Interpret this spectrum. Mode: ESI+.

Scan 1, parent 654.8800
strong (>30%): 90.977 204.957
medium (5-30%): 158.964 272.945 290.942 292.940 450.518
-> Likely inorganic or metal-containing ion. Confidence 0.80. It comes off at 149 s.

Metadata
Organism: Theonella swinhoei
MS platform: Q Exactive
Preparation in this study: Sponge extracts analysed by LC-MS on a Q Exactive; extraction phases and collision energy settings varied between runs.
Sample metadata: material: sponge tissue
Dataset: Theonella swinhoei (white chemotype)
Repository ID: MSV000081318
